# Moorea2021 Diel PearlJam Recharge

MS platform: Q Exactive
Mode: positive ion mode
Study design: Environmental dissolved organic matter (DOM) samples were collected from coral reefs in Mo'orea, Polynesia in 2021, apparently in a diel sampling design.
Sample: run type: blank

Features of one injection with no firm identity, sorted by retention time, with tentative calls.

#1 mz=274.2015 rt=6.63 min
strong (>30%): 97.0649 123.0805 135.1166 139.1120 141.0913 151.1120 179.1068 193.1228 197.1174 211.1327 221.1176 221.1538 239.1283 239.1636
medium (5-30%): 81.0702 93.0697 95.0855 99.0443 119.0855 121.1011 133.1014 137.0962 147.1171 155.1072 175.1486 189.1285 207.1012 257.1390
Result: Fragment formulas: 239.1636 C14H23O3+, 193.1228 C12H17O2+, 141.0913 C8H13O2+. Likely formula C14H24O4 ([M+NH4]+, ion C14H28NO4+).

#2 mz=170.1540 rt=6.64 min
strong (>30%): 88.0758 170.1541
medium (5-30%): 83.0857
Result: Peaks explained: 88.0758 C4H10NO+, 83.0857 C6H11+. Likely formula C10H19NO ([M+H]+, ion C10H20NO+).

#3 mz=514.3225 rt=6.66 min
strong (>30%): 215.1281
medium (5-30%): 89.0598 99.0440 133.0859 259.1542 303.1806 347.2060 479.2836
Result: Fragments: 259.1542 C13H23O5+, 215.1281 C11H19O4+, 133.0859 C6H13O3+, 99.0440 C5H7O2+, 89.0598 C4H9O2+. Likely formula C23H44O11 ([M+NH4]+, ion C23H48NO11+).
Ranked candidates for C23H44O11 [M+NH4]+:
  O=C(O)CCCCCCCC(=O)OCCOCCOCCOCCOCCOCCOCCO (in silico): 0.15
  O=C(CCCCCCCC(=O)OCCOCCOCCOCCO)OCCOCCOCCO (in silico): 0.07
  other: 0.78

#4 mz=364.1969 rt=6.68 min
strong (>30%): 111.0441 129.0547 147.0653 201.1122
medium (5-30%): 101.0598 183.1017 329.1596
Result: Main product ions: 201.1122 C10H17O4+, 147.0653 C6H11O4+, 129.0547 C6H9O3+. Tentatively 6-[4-(5-carboxypentanoyloxy)butoxy]-6-oxohexanoic acid, O=C(O)CCCCC(=O)OCCCCOC(=O)CCCCC(=O)O (C16H26O8, [M+NH4]+). Likely class: Carboxylic acids and derivatives.
Ranked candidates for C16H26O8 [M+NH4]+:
  6-[4-(5-carboxypentanoyloxy)butoxy]-6-oxohexanoic acid, O=C(O)CCCCC(=O)OCCCCOC(=O)CCCCC(=O)O: 0.63
  6-[3-(5-carboxypentanoyloxy)butoxy]-6-oxohexanoic acid, CC(CCOC(=O)CCCCC(=O)O)OC(=O)CCCCC(=O)O: 0.15
  other: 0.22

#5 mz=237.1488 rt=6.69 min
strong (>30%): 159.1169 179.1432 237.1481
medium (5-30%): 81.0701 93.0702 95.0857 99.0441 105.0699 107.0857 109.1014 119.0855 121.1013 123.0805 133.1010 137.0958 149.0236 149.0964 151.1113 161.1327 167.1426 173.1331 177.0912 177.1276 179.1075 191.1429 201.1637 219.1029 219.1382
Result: Main product ions: 219.1382 C14H19O2+, 179.1432 C12H19O+, 159.1169 C12H15+. Likely formula C14H20O3 ([M+H]+, ion C14H21O3+).

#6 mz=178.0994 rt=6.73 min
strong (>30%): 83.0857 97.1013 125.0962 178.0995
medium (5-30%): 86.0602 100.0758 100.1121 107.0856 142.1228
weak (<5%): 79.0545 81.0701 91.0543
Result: Fragment formulas: 142.1228 C8H16NO+, 100.1121 C6H14N+, 100.0758 C5H10NO+, 97.1013 C7H13+, 86.0602 C4H8NO+, 83.0857 C6H11+. Tentatively 8-chlorooctanamide, NC(=O)CCCCCCCCl (C8H16ClNO, [M+H]+). Likely class: Fatty Acyls.
Ranked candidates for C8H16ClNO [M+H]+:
  8-chlorooctanamide, NC(=O)CCCCCCCCl: 0.64
  other: 0.36

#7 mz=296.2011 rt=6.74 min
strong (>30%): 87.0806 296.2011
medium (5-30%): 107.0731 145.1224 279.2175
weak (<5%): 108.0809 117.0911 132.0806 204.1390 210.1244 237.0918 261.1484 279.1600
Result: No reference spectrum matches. Formula: undetermined. Small ions: 145.1224 C8H17O2+, 132.0806 C9H10N+, 87.0806 C5H11O+.

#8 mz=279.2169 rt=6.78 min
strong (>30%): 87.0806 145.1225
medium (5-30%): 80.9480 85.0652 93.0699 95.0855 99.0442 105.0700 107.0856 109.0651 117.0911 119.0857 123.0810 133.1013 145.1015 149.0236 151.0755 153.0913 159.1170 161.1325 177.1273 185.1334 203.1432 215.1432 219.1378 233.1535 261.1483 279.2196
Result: Likely formula C14H30O5 ([M+H]+, ion C14H31O5+). A better scan would help confirm this.
Ranked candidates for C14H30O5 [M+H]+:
  CCOCC(C)OCC(C)OCC(C)OCC(C)O: 0.18
  2-[2-[2-(2-ethoxypropoxy)propoxy]propoxy]propan-1-ol, CCOC(C)COC(C)COC(C)COC(C)CO: 0.08
  other: 0.74

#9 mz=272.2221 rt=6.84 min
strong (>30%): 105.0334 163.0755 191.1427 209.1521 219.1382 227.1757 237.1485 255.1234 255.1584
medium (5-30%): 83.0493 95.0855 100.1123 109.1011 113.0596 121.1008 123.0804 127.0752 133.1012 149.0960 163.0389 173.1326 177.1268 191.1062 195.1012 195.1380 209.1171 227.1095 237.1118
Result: Fragments: 191.1427 C13H19O+, 105.0334 C7H5O+. Tentative composition C15H30NO3+. Some main peaks are unassigned, so the spectrum may be mixed.

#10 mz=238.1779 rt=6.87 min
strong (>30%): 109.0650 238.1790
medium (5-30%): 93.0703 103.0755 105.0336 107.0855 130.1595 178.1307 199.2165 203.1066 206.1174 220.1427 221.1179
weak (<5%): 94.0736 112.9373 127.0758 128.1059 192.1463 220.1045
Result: Likely formula C12H25NO2 ([M+Na]+, ion C12H25NNaO2+). Another ion of the same compound would help confirm this.

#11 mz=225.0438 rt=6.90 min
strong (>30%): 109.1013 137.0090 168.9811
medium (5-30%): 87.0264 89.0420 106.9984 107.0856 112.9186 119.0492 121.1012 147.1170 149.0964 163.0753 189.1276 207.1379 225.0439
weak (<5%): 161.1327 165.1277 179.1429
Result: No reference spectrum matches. Formula: undetermined. Losses from the precursor: C4H8 to 168.9811.

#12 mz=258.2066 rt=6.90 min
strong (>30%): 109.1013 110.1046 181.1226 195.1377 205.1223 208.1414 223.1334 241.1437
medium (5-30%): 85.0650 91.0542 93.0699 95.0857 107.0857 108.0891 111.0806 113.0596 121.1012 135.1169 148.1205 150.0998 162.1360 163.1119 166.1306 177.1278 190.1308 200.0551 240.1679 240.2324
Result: Fragment formulas: 195.1377 C12H19O2+, 181.1226 C11H17O2+, 177.1278 C12H17O+, 109.1013 C8H13+, 107.0857 C8H11+, 93.0699 C7H9+. Likely formula C14H24O3 ([M+NH4]+, ion C14H28NO3+). Some main peaks are unassigned, so the spectrum may be mixed.

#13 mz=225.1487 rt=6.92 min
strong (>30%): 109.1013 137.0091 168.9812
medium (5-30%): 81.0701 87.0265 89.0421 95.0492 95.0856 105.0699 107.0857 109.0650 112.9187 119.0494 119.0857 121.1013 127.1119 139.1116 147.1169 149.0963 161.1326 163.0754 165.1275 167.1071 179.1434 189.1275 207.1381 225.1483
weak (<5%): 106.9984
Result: Fragment formulas: 207.1381 C13H19O2+, 165.1275 C11H17O+, 147.1169 C11H15+, 109.1013 C8H13+. Likely formula C13H20O3 ([M+H]+, ion C13H21O3+).

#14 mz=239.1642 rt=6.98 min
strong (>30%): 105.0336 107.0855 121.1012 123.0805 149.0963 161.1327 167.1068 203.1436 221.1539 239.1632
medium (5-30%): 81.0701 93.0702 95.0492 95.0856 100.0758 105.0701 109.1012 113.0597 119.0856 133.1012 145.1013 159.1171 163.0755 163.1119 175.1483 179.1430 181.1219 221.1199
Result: Peaks explained: 221.1539 C14H21O2+, 167.1068 C10H15O2+, 123.0805 C8H11O+, 121.1012 C9H13+. Likely formula C14H22O3 ([M+H]+, ion C14H23O3+).

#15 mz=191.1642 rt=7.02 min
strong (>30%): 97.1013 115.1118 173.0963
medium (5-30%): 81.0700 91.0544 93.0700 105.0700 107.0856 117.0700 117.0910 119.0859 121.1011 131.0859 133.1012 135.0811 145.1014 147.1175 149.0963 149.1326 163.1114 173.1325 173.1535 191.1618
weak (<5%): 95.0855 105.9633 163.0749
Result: Main product ions: 121.1011 C9H13+, 117.0910 C6H13O2+, 115.1118 C7H15O+, 107.0856 C8H11+, 97.1013 C7H13+, 93.0700 C7H9+. Likely formula C10H22O3 ([M+H]+, ion C10H23O3+).

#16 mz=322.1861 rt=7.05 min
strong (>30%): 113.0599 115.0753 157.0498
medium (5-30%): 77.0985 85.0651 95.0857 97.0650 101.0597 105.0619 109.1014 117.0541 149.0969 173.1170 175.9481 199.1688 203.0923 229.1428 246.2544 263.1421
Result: Tentative composition C14H28NO7+. A better scan would help confirm this.

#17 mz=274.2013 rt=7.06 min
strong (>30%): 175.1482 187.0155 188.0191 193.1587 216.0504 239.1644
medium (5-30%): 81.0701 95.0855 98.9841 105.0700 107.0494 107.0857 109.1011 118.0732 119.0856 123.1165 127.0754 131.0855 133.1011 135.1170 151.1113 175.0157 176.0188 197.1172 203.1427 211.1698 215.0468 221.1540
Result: Fragments: 239.1644 C14H23O3+, 221.1540 C14H21O2+, 193.1587 C13H21O+, 175.1482 C13H19+. Likely formula C14H24O4 ([M+NH4]+, ion C14H28NO4+).

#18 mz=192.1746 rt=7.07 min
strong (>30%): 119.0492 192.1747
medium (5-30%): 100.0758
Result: Tentative composition C13H22N+.

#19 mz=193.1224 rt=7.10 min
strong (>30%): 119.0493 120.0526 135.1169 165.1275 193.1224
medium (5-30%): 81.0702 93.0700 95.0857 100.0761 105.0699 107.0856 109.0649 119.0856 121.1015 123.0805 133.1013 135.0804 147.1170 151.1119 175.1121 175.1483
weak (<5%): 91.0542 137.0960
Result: Peaks explained: 165.1275 C11H17O+, 135.1169 C10H15+, 119.0493 C8H7O+. Ion formula C12H17O2+; adduct and structure open.
